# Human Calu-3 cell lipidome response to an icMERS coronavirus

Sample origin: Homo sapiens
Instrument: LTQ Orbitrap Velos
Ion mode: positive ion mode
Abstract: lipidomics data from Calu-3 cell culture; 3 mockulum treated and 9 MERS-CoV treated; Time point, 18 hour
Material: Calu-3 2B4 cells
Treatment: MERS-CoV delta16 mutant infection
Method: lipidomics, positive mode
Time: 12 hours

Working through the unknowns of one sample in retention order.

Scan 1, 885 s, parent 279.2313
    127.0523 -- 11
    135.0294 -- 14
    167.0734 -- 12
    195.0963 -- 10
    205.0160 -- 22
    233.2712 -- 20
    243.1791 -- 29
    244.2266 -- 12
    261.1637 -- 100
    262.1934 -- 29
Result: Ion formula C18H31O2+; adduct and structure open. A better scan would help confirm this. Much of the strong signal is not assigned to this ion.

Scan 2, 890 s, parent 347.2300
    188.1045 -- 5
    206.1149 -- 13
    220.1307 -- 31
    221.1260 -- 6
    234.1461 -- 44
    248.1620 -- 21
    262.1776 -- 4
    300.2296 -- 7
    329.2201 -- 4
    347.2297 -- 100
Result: Ion formula probably C18H32N2NaO3+.

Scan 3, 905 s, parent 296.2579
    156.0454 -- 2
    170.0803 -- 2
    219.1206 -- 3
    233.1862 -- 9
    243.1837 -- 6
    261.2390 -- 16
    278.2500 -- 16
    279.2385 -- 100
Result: Ion formula C18H34NO2+; adduct and structure open. A better scan would help confirm this. Much of the strong signal is not assigned to this ion.

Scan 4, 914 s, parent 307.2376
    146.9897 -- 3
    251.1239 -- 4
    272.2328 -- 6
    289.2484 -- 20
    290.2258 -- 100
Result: Ion formula C18H31N2O2+; adduct and structure open. A better scan would help confirm this. Much of the strong signal is not assigned to this ion.

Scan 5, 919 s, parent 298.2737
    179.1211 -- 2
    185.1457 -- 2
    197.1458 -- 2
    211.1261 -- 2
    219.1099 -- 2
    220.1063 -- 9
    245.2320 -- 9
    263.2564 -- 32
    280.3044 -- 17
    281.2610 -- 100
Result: Ion formula probably C18H36NO2+. Much of the strong signal is not assigned to this ion.

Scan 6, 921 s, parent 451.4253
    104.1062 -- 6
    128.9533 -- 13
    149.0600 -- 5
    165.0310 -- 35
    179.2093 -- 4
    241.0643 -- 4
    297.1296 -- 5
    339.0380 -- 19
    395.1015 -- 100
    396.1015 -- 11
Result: Ion formula probably C28H55N2O2+. This ion alone may not settle the call. Much of the strong signal is not assigned to this ion.

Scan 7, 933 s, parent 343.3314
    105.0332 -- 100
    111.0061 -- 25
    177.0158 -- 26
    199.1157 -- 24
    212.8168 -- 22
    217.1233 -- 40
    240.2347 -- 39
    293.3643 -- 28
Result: C20H43N2O2+; most likely C20H42N2O2 as [M+H]+. No structure assigned.

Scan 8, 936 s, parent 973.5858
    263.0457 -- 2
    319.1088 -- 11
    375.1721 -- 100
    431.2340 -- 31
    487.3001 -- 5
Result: Main product ions: 487.3001 C36H39O+, 431.2340 C25H36O4P+, 375.1721 C21H28O4P+, 319.1088 C17H20O4P+. Ion formula probably C58H87O8P2+.
Candidates for C29H43O4P [2M+H]+, with the chance of each: CC(C)(C)c1cc2c(c(C(C)(C)C)c1)OP(=O)(O)Oc1c(cc(C(C)(C)C)cc1C(C)(C)C)C2 0.30 | something else 0.70

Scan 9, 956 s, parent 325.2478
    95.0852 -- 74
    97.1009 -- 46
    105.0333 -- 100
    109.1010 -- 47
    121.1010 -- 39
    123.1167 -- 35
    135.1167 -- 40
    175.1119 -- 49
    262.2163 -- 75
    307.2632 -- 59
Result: Low-mass fragments fit 109.1010 C8H13+, 97.1009 C7H13+, 95.0852 C7H11+. Formula candidates: C18H33N2O3+, score 0.56. Top candidate: [M+H]+ of C18H32N2O3. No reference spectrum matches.

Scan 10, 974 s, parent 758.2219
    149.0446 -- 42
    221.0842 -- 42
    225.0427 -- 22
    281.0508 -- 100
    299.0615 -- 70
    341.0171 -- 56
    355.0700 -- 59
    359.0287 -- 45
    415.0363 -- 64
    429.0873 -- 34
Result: Low-mass fragments fit 149.0446 C5H9O5+. No confident formula. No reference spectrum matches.

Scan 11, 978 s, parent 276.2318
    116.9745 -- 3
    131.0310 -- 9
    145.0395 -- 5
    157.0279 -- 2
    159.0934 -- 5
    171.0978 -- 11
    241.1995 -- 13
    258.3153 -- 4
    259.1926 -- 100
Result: Ion formula C18H30NO+; adduct and structure open. A better scan would help confirm this.

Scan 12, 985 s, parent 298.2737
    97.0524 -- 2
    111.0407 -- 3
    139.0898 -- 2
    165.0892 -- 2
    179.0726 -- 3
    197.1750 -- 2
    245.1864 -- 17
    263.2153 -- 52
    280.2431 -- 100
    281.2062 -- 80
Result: Ion formula C18H36NO2+; adduct and structure open. A better scan would help confirm this. Much of the strong signal is not assigned to this ion.

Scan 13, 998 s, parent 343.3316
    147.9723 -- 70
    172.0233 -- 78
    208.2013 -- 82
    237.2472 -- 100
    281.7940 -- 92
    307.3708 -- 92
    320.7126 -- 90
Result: Ion formula probably C20H43N2O2+.

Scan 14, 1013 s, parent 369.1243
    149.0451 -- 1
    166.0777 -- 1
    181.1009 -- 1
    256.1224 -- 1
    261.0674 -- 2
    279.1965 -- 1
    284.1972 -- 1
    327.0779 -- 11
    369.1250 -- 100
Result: Neutral losses: C3H6 to 327.0779. Ion formula probably C21H22O4P+.

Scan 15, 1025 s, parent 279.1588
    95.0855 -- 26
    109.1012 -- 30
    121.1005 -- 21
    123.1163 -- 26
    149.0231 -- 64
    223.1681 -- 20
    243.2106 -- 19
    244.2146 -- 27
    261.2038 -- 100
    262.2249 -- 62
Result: Fragment formulas: 149.0231 C8H5O3+, 123.1163 C9H15+, 109.1012 C8H13+, 95.0855 C7H11+. C16H23O4+; most likely C16H22O4 as [M+H]+. No structure assigned.

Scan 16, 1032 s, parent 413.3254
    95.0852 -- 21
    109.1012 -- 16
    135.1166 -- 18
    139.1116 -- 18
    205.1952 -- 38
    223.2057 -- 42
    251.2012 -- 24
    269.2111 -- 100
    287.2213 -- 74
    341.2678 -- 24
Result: Ion formula probably C24H45O5+.

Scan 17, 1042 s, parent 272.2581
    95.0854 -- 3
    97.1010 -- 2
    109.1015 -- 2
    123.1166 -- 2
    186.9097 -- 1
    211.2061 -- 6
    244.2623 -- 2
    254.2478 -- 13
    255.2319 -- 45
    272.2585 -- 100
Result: Neutral losses: NH3 to 255.2319, H2O to 254.2478. Fragment formulas: 255.2319 C16H31O2+, 254.2478 C16H32NO+, 211.2061 C14H27O+, 95.0854 C7H11+. C16H34NO2+; most likely C16H33NO2 as [M+H]+. No structure assigned.
Candidates for C16H33NO2 [M+H]+, with the chance of each: Myristoyl Ethanolamide, CCCCCCCCCCCCCC(=O)NCCO 0.17 | something else 0.83

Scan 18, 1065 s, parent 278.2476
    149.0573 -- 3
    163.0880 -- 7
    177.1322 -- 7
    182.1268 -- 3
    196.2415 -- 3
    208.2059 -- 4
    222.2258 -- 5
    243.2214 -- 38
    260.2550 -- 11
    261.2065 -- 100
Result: Ion formula C18H32NO+; adduct and structure open. A better scan would help confirm this.

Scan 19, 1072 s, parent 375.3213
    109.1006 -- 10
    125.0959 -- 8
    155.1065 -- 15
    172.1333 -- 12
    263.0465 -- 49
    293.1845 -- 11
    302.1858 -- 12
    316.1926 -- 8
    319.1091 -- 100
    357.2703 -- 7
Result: Low-mass fragments fit 172.1333 C9H18NO2+, 155.1065 C9H15O2+, 109.1006 C8H13+. No confident formula. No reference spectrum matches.

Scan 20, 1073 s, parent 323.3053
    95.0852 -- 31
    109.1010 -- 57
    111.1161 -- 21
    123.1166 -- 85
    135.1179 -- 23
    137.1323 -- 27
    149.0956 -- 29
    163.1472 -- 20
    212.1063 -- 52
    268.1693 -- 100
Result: Ion formula C20H39N2O+; adduct and structure open. This ion alone may not settle the call.

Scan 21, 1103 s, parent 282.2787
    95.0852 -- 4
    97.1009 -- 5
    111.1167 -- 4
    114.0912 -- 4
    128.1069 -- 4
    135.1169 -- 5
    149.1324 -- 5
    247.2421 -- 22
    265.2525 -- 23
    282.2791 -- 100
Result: Neutral losses: NH3 to 265.2525, H2O + NH3 to 247.2421. A weak lead: FA 18:1 amide, C18H35NO, [M+H]+.

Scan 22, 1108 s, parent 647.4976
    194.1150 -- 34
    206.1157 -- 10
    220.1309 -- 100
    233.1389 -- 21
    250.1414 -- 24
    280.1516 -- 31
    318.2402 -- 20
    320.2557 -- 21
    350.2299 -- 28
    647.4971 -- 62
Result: Main product ions: 350.2299 C18H33NNaO4+, 320.2557 C18H35NNaO2+, 280.1516 C13H23NNaO4+, 250.1414 C12H21NNaO3+, 220.1309 C11H19NNaO2+, 194.1150 C9H17NNaO2+. C36H68N2NaO6+; most likely C36H68N2O6 as [M+Na]+. No structure assigned.

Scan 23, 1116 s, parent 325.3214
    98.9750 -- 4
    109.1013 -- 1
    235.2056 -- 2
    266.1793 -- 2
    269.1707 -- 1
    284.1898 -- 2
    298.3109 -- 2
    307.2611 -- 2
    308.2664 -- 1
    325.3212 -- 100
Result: Neutral losses: HCN to 298.3109. Low-mass fragments fit 109.1013 C8H13+. No confident formula. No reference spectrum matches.

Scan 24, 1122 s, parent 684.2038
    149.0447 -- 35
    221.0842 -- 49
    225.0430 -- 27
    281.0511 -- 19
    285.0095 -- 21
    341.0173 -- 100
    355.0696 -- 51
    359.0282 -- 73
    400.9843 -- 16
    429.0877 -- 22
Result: Low-mass fragments fit 149.0447 C5H9O5+. No confident formula. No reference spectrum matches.

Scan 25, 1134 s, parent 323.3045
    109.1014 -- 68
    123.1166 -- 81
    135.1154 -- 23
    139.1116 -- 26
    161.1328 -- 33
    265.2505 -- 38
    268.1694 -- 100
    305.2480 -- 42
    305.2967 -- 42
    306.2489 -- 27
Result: Ion formula probably C20H39N2O+. A better scan would help confirm this.

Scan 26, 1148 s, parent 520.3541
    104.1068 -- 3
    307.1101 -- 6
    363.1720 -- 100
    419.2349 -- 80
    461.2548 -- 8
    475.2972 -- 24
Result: Neutral losses: C2H7N to 475.2972. [M+NH4]+ of C30H47O4P; best candidate, uncertain: bis(2,4-ditert-butylphenyl) ethyl phosphate, CCOP(=O)(Oc1ccc(C(C)(C)C)cc1C(C)(C)C)Oc1ccc(C(C)(C)C)cc1C(C)(C)C.
Candidates for C30H47O4P [M+NH4]+, with the chance of each: bis(2,4-ditert-butylphenyl) ethyl phosphate, CCOP(=O)(Oc1ccc(C(C)(C)C)cc1C(C)(C)C)Oc1ccc(C(C)(C)C)cc1C(C)(C)C 0.63 | something else 0.37

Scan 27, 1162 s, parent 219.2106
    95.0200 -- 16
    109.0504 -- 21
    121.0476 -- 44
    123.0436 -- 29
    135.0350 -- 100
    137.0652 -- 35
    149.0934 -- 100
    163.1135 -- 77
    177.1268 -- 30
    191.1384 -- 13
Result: Ion formula C16H27+; adduct and structure open. A better scan would help confirm this. Much of the strong signal is not assigned to this ion.

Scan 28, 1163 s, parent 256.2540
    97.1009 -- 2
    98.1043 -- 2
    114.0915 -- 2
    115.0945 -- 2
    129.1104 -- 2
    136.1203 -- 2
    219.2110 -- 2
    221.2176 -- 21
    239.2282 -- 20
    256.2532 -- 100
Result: Neutral losses: NH3 to 239.2282, H2O + NH3 to 221.2176. No confident formula. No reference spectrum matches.

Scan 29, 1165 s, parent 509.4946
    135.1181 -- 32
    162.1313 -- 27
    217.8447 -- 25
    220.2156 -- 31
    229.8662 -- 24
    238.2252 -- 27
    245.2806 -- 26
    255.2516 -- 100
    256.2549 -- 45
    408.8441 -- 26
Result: Ion formula probably C32H63N2O2+. What was isolated is the M+2 isotope of that ion.

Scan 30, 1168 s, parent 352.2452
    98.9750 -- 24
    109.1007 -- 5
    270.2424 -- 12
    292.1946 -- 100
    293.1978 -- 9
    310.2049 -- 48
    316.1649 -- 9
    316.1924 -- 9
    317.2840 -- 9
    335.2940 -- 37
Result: Low-mass fragments fit 109.1007 C8H13+. No confident formula. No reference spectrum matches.

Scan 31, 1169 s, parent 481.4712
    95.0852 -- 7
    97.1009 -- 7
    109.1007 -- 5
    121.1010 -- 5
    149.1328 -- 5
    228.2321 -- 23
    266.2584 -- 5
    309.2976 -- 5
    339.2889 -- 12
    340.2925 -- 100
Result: Low-mass fragments fit 109.1007 C8H13+, 97.1009 C7H13+, 95.0852 C7H11+. No confident formula. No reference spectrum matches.

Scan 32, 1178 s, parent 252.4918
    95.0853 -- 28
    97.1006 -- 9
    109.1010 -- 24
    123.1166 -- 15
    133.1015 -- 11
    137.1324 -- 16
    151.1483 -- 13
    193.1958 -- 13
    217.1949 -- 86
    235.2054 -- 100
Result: No confident formula. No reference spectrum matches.

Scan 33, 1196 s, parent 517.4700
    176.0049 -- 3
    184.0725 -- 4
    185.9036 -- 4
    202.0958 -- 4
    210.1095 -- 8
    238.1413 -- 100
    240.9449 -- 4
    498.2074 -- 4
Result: Ion formula probably C31H62N2NaO2+. This ion alone may not settle the call. Much of the strong signal is not assigned to this ion.

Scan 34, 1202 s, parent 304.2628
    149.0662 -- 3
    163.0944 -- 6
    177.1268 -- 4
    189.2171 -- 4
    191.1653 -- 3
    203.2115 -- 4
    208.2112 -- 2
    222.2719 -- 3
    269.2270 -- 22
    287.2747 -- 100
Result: Neutral losses: H2O + NH3 to 269.2270. Ion formula C20H34NO+; adduct and structure open. A better scan would help confirm this. Much of the strong signal is not assigned to this ion.
